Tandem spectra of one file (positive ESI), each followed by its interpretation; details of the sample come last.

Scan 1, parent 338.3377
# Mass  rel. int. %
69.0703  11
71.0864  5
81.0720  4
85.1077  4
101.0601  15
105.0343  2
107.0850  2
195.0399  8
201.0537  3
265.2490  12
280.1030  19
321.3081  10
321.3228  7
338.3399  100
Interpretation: Low-mass fragments fit 107.0850 C8H11+, 101.0601 C5H9O2+, 71.0864 C5H11+, 69.0703 C5H9+. Eluted at 467 s.

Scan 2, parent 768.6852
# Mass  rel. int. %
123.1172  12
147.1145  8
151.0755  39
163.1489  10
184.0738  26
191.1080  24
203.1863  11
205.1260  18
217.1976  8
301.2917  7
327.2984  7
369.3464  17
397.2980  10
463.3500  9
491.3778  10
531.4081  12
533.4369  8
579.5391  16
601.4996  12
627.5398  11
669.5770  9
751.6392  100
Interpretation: Low-mass fragments fit 163.1489 C12H19+, 123.1172 C9H15+. Eluted at 573 s.

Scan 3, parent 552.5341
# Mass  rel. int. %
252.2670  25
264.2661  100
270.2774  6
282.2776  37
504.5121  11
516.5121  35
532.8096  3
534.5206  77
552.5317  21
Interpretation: The ion is C35H70NO3+. This scan alone may not settle the call. Eluted at 433 s.

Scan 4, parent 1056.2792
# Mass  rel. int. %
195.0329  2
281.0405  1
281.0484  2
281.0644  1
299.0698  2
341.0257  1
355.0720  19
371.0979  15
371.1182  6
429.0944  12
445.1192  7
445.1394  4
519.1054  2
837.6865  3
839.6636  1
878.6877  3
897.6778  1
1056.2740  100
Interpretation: Likely siloxane background ion. Eluted at 523 s.

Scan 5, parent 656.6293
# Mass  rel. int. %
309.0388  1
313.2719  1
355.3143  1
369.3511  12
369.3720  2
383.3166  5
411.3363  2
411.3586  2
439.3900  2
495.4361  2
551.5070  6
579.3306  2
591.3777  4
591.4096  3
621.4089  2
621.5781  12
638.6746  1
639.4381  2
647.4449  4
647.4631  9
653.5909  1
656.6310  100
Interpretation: The ion is C42H83NNaO2+. Another ion of the same compound would help confirm this. Eluted at 547 s.

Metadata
Run type: pooled QC
Method: positive mode
Project: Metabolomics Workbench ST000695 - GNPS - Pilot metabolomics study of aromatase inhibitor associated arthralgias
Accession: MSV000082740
